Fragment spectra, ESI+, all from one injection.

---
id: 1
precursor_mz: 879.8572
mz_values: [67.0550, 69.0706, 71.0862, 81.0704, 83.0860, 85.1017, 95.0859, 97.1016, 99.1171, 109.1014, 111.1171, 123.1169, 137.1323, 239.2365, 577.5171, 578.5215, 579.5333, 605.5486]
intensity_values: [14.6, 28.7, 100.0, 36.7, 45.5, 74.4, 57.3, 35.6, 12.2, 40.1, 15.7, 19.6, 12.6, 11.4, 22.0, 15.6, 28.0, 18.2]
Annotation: Fragments with one fitting formula: 137.1323 C10H17+, 111.1171 C8H15+, 109.1014 C8H13+, 99.1171 C7H15+, 97.1016 C7H13+, 95.0859 C7H11+, 85.1017 C6H13+, 83.0860 C6H11+, 81.0704 C6H9+, 71.0862 C5H11+, 69.0706 C5H9+, 67.0550 C5H7+. Formula: undetermined. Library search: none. The spectrum may be mixed. It comes off at 21.3 min. CE 30.

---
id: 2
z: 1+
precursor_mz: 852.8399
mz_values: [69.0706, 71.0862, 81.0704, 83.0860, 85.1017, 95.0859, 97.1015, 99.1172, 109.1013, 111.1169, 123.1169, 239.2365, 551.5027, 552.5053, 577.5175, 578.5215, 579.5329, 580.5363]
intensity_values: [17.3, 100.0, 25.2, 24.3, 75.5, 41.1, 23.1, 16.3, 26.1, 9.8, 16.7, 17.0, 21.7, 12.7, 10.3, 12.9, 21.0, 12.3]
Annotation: C54H110NO5+; most likely C54H106O5 as [M+NH4]+. No structure assigned. (p = 0.77). It comes off at 21.3 min. CE 30.
Peaks: 239.2365 C16H31O+; 111.1169 C8H15+; 109.1013 C8H13+; 99.1172 C7H15+; 97.1015 C7H13+; 95.0859 C7H11+; 85.1017 C6H13+; 83.0860 C6H11+; 81.0704 C6H9+; 71.0862 C5H11+; 69.0706 C5H9+

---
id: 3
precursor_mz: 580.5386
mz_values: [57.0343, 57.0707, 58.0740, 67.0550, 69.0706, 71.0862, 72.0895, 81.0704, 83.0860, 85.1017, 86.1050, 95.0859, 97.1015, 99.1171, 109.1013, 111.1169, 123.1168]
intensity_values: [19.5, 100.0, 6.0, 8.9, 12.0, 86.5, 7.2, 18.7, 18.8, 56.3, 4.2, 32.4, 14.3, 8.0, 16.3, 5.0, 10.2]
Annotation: Best ion formula, uncertain: C37H71O4+. The spectrum may be mixed. It comes off at 21.4 min. CE 30.

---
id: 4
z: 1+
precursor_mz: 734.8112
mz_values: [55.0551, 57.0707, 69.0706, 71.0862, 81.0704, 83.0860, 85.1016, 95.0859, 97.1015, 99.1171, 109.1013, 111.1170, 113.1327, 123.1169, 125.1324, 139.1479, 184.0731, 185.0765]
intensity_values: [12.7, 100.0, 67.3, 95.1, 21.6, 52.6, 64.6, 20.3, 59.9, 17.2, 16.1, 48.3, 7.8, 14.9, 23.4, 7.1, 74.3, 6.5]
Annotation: Fragments with one fitting formula: 139.1479 C10H19+, 125.1324 C9H17+, 113.1327 C8H17+, 111.1170 C8H15+, 109.1013 C8H13+, 99.1171 C7H15+, 97.1015 C7H13+, 95.0859 C7H11+, 85.1016 C6H13+, 83.0860 C6H11+, 81.0704 C6H9+, 71.0862 C5H11+, 69.0706 C5H9+. Formula: undetermined. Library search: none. It comes off at 21.4 min. CE 30.

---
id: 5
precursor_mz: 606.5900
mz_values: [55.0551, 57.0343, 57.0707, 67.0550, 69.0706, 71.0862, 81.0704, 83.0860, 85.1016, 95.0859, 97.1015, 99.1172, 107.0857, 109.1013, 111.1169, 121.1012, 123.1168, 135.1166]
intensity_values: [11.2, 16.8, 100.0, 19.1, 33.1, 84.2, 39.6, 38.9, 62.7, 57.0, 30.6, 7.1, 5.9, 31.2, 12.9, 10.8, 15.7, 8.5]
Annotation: Fragments with one fitting formula: 135.1166 C10H15+, 121.1012 C9H13+, 111.1169 C8H15+, 109.1013 C8H13+, 107.0857 C8H11+, 99.1172 C7H15+, 97.1015 C7H13+, 95.0859 C7H11+, 85.1016 C6H13+, 83.0860 C6H11+, 81.0704 C6H9+, 71.0862 C5H11+, 69.0706 C5H9+, 67.0550 C5H7+. Formula: undetermined. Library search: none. The spectrum may be mixed. It comes off at 21.4 min. CE 30.

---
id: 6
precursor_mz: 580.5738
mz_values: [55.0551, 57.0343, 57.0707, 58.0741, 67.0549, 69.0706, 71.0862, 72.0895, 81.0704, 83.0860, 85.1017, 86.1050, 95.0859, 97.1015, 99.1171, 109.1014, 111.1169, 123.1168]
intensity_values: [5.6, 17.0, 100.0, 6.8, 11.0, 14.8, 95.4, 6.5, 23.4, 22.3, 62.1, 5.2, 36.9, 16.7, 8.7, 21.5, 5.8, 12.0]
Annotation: Fragments with one fitting formula: 111.1169 C8H15+, 109.1014 C8H13+, 99.1171 C7H15+, 97.1015 C7H13+, 95.0859 C7H11+, 85.1017 C6H13+, 83.0860 C6H11+, 81.0704 C6H9+, 71.0862 C5H11+, 69.0706 C5H9+, 67.0549 C5H7+. Formula: undetermined. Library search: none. The spectrum may be mixed. It comes off at 21.4 min. CE 30.

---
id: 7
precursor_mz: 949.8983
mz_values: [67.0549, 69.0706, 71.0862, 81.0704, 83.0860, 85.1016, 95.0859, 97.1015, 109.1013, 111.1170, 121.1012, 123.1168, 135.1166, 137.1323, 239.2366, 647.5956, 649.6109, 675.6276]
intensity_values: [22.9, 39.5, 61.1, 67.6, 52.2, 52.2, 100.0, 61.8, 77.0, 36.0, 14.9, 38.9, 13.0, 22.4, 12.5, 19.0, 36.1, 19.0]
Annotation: Fragments with one fitting formula: 137.1323 C10H17+, 135.1166 C10H15+, 121.1012 C9H13+, 111.1170 C8H15+, 109.1013 C8H13+, 97.1015 C7H13+, 95.0859 C7H11+, 85.1016 C6H13+, 83.0860 C6H11+, 81.0704 C6H9+, 71.0862 C5H11+, 69.0706 C5H9+, 67.0549 C5H7+. Formula: undetermined. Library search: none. It comes off at 21.4 min. CE 30.

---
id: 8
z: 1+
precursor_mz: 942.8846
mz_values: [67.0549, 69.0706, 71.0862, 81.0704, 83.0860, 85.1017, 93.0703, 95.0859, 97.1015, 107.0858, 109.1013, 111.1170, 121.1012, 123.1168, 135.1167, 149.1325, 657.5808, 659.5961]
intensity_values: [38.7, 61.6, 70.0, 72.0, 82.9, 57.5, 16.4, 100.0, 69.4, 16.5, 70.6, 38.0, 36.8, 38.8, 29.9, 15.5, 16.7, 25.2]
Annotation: Best ion formula, uncertain: C61H116NO5+. Another ion of the same compound would help confirm this. (p = 0.82). It comes off at 21.4 min. CE 30.
Peaks: 659.5961 C43H79O4+; 657.5808 C43H77O4+; 149.1325 C11H17+; 135.1167 C10H15+; 121.1012 C9H13+; 111.1170 C8H15+; 109.1013 C8H13+; 107.0858 C8H11+; 97.1015 C7H13+; 95.0859 C7H11+; 93.0703 C7H9+; 85.1017 C6H13+; 83.0860 C6H11+; 81.0704 C6H9+; 71.0862 C5H11+; 69.0706 C5H9+; 67.0549 C5H7+

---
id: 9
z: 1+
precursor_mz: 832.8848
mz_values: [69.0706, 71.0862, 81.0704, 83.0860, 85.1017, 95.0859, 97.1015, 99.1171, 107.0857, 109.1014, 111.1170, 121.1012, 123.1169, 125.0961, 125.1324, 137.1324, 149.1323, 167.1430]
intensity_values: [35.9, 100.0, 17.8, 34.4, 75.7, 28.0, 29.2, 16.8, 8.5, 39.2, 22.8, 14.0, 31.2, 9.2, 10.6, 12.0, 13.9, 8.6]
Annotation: Fragments with one fitting formula: 167.1430 C11H19O+, 149.1323 C11H17+, 137.1324 C10H17+, 125.1324 C9H17+, 125.0961 C8H13O+, 121.1012 C9H13+, 111.1170 C8H15+, 109.1014 C8H13+, 107.0857 C8H11+, 99.1171 C7H15+, 97.1015 C7H13+, 95.0859 C7H11+, 85.1017 C6H13+, 83.0860 C6H11+, 81.0704 C6H9+, 71.0862 C5H11+, 69.0706 C5H9+. Formula: undetermined. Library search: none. It comes off at 21.4 min. CE 30.

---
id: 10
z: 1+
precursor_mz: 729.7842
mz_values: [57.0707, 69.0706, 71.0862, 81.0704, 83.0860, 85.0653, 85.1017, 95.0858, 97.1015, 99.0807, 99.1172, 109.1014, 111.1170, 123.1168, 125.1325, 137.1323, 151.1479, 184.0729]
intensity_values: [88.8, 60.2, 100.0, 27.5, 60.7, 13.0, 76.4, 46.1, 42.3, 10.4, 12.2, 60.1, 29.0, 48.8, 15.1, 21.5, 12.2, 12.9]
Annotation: Fragments with one fitting formula: 151.1479 C11H19+, 137.1323 C10H17+, 125.1325 C9H17+, 111.1170 C8H15+, 109.1014 C8H13+, 99.1172 C7H15+, 99.0807 C6H11O+, 97.1015 C7H13+, 95.0858 C7H11+, 85.1017 C6H13+, 85.0653 C5H9O+, 83.0860 C6H11+, 81.0704 C6H9+, 71.0862 C5H11+, 69.0706 C5H9+. Formula: undetermined. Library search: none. It comes off at 21.4 min. CE 30.

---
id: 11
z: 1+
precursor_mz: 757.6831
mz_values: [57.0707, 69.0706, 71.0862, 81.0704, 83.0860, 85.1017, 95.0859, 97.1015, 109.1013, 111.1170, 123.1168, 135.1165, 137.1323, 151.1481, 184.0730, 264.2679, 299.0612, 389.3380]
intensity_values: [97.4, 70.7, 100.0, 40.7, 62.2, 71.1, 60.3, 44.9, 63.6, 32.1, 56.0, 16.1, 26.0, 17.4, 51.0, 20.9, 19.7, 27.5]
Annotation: Fragments with one fitting formula: 151.1481 C11H19+, 137.1323 C10H17+, 135.1165 C10H15+, 111.1170 C8H15+, 109.1013 C8H13+, 97.1015 C7H13+, 95.0859 C7H11+, 85.1017 C6H13+, 83.0860 C6H11+, 81.0704 C6H9+, 71.0862 C5H11+, 69.0706 C5H9+. Formula: undetermined. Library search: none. It comes off at 21.4 min. CE 30.

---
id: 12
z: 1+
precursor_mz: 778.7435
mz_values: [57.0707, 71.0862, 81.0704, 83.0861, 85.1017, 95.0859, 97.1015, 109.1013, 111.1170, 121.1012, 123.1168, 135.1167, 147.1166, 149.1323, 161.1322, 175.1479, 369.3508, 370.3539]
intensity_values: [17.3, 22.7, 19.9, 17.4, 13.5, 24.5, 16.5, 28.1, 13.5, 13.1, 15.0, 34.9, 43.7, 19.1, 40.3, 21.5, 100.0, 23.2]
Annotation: Ion formula C53H96NO2+; adduct and structure open. Likely class: Steroids and steroid derivatives. (p = 1.00). It comes off at 21.4 min. CE 30.
Peaks: 175.1479 C13H19+; 161.1322 C12H17+; 149.1323 C11H17+; 147.1166 C11H15+; 135.1167 C10H15+; 121.1012 C9H13+; 111.1170 C8H15+; 109.1013 C8H13+; 97.1015 C7H13+; 95.0859 C7H11+; 85.1017 C6H13+; 83.0861 C6H11+; 81.0704 C6H9+; 71.0862 C5H11+; 57.0707 C4H9+

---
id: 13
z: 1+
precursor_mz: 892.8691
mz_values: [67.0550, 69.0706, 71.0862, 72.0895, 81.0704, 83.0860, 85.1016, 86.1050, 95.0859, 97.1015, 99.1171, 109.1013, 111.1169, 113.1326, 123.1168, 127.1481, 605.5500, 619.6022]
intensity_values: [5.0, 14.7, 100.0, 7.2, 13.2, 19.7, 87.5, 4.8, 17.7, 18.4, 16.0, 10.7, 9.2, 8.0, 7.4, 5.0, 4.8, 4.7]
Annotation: Best ion formula, uncertain: C57H114NO5+. It comes off at 21.4 min. CE 30.
Peaks: 619.6022 C41H79O3+; 127.1481 C9H19+; 113.1326 C8H17+; 111.1169 C8H15+; 109.1013 C8H13+; 99.1171 C7H15+; 97.1015 C7H13+; 95.0859 C7H11+; 85.1016 C6H13+; 83.0860 C6H11+; 81.0704 C6H9+; 71.0862 C5H11+; 69.0706 C5H9+; 67.0550 C5H7+

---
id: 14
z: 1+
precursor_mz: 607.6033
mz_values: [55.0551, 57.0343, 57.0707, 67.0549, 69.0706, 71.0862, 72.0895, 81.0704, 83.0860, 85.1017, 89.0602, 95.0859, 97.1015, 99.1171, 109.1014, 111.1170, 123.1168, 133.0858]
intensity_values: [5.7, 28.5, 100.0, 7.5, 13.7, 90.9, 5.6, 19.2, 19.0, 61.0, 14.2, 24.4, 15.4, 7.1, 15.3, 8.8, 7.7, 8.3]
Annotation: Fragments with one fitting formula: 111.1170 C8H15+, 109.1014 C8H13+, 99.1171 C7H15+, 97.1015 C7H13+, 95.0859 C7H11+, 89.0602 C4H9O2+, 85.1017 C6H13+, 83.0860 C6H11+, 81.0704 C6H9+, 71.0862 C5H11+, 69.0706 C5H9+, 67.0549 C5H7+. Formula: undetermined. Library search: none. It comes off at 21.5 min. CE 30.

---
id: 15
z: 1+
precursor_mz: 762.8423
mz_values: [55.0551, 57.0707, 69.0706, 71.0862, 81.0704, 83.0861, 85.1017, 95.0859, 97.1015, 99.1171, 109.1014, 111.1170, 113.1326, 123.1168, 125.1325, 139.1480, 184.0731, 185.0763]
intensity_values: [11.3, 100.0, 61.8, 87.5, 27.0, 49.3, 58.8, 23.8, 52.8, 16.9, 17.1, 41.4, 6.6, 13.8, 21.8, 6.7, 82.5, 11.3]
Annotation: Fragments with one fitting formula: 139.1480 C10H19+, 125.1325 C9H17+, 113.1326 C8H17+, 111.1170 C8H15+, 109.1014 C8H13+, 99.1171 C7H15+, 97.1015 C7H13+, 95.0859 C7H11+, 85.1017 C6H13+, 83.0861 C6H11+, 81.0704 C6H9+, 71.0862 C5H11+, 69.0706 C5H9+. Formula: undetermined. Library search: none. It comes off at 21.5 min. CE 30.

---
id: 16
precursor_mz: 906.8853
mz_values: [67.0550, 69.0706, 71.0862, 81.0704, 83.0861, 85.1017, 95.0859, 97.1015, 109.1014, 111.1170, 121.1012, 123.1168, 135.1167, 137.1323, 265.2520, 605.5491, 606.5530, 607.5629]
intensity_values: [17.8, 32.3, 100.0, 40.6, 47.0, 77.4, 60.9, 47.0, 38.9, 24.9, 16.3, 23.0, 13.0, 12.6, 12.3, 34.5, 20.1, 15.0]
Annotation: Best ion formula, uncertain: C58H116NO5+. The spectrum may be mixed. It comes off at 21.5 min. CE 30.
Peaks: 137.1323 C10H17+; 135.1167 C10H15+; 121.1012 C9H13+; 111.1170 C8H15+; 109.1014 C8H13+; 97.1015 C7H13+; 95.0859 C7H11+; 85.1017 C6H13+; 83.0861 C6H11+; 81.0704 C6H9+; 71.0862 C5H11+; 69.0706 C5H9+; 67.0550 C5H7+

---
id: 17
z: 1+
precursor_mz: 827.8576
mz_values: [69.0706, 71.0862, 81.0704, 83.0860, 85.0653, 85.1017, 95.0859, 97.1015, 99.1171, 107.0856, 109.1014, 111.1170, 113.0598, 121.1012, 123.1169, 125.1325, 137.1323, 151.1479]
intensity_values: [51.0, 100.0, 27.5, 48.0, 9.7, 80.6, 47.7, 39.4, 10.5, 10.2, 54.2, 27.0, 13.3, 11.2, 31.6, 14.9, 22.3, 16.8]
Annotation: Fragments with one fitting formula: 151.1479 C11H19+, 137.1323 C10H17+, 125.1325 C9H17+, 121.1012 C9H13+, 113.0598 C6H9O2+, 111.1170 C8H15+, 109.1014 C8H13+, 107.0856 C8H11+, 99.1171 C7H15+, 97.1015 C7H13+, 95.0859 C7H11+, 85.1017 C6H13+, 85.0653 C5H9O+, 83.0860 C6H11+, 81.0704 C6H9+, 71.0862 C5H11+, 69.0706 C5H9+. Formula: undetermined. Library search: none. It comes off at 21.5 min. CE 30.

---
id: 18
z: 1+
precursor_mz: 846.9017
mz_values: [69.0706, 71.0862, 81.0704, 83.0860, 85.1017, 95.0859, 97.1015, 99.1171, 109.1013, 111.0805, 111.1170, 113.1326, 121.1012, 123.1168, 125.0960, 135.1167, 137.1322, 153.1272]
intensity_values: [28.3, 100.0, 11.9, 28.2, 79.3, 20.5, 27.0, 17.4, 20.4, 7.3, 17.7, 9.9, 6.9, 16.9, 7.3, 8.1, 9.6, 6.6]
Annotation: Fragments with one fitting formula: 137.1322 C10H17+, 135.1167 C10H15+, 125.0960 C8H13O+, 121.1012 C9H13+, 113.1326 C8H17+, 111.1170 C8H15+, 111.0805 C7H11O+, 109.1013 C8H13+, 99.1171 C7H15+, 97.1015 C7H13+, 95.0859 C7H11+, 85.1017 C6H13+, 83.0860 C6H11+, 81.0704 C6H9+, 71.0862 C5H11+, 69.0706 C5H9+. Formula: undetermined. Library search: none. It comes off at 21.5 min. CE 30.

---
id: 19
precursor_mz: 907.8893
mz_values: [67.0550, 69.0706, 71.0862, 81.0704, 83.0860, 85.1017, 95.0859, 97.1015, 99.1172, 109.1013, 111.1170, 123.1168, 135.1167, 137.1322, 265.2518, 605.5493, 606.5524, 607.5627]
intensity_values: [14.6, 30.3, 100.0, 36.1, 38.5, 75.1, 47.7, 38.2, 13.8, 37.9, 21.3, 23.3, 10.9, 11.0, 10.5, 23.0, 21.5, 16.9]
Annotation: Best ion formula, uncertain: C58H116NO5+. The spectrum may be mixed. It comes off at 21.5 min. CE 30.

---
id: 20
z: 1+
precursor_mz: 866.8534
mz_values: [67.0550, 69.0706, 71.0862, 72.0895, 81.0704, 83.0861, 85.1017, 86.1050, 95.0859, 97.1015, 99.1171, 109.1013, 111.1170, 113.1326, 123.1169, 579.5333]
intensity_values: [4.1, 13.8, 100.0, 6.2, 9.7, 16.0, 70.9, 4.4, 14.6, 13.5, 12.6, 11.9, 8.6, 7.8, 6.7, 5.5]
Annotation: Best ion formula, uncertain: C55H112NO5+. It comes off at 21.5 min. CE 30.
Peaks: 113.1326 C8H17+; 111.1170 C8H15+; 109.1013 C8H13+; 99.1171 C7H15+; 97.1015 C7H13+; 95.0859 C7H11+; 85.1017 C6H13+; 83.0861 C6H11+; 81.0704 C6H9+; 71.0862 C5H11+; 69.0706 C5H9+; 67.0550 C5H7+

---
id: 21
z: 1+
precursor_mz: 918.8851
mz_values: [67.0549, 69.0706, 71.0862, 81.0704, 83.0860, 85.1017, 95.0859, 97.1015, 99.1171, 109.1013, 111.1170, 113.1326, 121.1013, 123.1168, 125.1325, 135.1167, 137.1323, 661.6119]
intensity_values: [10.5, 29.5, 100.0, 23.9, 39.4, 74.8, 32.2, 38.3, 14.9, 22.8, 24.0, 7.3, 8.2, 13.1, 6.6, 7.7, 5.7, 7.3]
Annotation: Best ion formula, uncertain: C59H116NO5+. It comes off at 21.5 min. CE 30.
Peaks: 661.6119 C43H81O4+; 137.1323 C10H17+; 135.1167 C10H15+; 125.1325 C9H17+; 121.1013 C9H13+; 113.1326 C8H17+; 111.1170 C8H15+; 109.1013 C8H13+; 99.1171 C7H15+; 97.1015 C7H13+; 95.0859 C7H11+; 85.1017 C6H13+; 83.0860 C6H11+; 81.0704 C6H9+; 71.0862 C5H11+; 69.0706 C5H9+; 67.0549 C5H7+

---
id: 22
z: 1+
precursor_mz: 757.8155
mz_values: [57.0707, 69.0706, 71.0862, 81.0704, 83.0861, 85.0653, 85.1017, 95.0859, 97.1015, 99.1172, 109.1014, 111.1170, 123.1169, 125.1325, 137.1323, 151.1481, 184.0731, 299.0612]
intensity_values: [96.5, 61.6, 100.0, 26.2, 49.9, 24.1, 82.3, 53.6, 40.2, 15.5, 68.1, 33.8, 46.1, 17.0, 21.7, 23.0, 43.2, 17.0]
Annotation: Fragments with one fitting formula: 151.1481 C11H19+, 137.1323 C10H17+, 125.1325 C9H17+, 111.1170 C8H15+, 109.1014 C8H13+, 99.1172 C7H15+, 97.1015 C7H13+, 95.0859 C7H11+, 85.1017 C6H13+, 85.0653 C5H9O+, 83.0861 C6H11+, 81.0704 C6H9+, 71.0862 C5H11+, 69.0706 C5H9+. Formula: undetermined. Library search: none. The spectrum may be mixed. It comes off at 21.5 min. CE 30.

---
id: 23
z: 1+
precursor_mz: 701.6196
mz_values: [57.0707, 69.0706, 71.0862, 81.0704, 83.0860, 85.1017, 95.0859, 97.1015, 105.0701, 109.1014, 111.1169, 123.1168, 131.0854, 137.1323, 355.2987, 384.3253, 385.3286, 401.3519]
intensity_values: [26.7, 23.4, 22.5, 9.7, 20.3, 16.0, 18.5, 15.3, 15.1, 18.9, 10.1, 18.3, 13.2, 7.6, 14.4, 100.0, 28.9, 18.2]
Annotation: Fragments with one fitting formula: 137.1323 C10H17+, 131.0854 C10H11+, 111.1169 C8H15+, 109.1014 C8H13+, 105.0701 C8H9+, 97.1015 C7H13+, 95.0859 C7H11+, 85.1017 C6H13+, 83.0860 C6H11+, 81.0704 C6H9+, 71.0862 C5H11+, 69.0706 C5H9+. Formula: undetermined. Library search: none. It comes off at 21.5 min. CE 30.

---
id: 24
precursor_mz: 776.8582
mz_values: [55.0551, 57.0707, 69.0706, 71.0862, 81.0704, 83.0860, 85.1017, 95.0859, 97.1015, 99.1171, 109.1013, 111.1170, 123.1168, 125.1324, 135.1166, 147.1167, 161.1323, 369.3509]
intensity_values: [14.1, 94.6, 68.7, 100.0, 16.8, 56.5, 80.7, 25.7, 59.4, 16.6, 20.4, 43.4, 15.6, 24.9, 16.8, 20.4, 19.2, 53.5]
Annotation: Fragments with one fitting formula: 161.1323 C12H17+, 147.1167 C11H15+, 135.1166 C10H15+, 125.1324 C9H17+, 111.1170 C8H15+, 109.1013 C8H13+, 99.1171 C7H15+, 97.1015 C7H13+, 95.0859 C7H11+, 85.1017 C6H13+, 83.0860 C6H11+, 81.0704 C6H9+, 71.0862 C5H11+, 69.0706 C5H9+. Formula: undetermined. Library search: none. It comes off at 21.5 min. CE 30.

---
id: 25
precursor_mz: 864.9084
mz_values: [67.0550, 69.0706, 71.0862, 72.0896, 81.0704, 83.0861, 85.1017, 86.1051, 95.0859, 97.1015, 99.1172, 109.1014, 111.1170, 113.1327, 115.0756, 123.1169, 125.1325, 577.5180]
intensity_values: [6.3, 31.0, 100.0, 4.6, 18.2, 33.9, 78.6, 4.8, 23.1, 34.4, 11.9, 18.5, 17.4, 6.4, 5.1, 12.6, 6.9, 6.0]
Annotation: Fragments with one fitting formula: 125.1325 C9H17+, 115.0756 C6H11O2+, 113.1327 C8H17+, 111.1170 C8H15+, 109.1014 C8H13+, 99.1172 C7H15+, 97.1015 C7H13+, 95.0859 C7H11+, 85.1017 C6H13+, 83.0861 C6H11+, 81.0704 C6H9+, 71.0862 C5H11+, 69.0706 C5H9+, 67.0550 C5H7+. Formula: undetermined. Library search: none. The spectrum may be mixed. It comes off at 21.5 min. CE 30.

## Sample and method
Organism or sample type: Cricetulus griseus
Mass spectrometer: Thermo Q Exactive Orbitrap
Material: Golgi membrane from CHO cells
Extract: acidified chloroform/methanol (1:2)
Sample metadata: Golgi membrane sample; chromatography: Reversed phase; ACQUITY BEH C8 column (2.1 × 100 mm, 1.7 µm)
Project: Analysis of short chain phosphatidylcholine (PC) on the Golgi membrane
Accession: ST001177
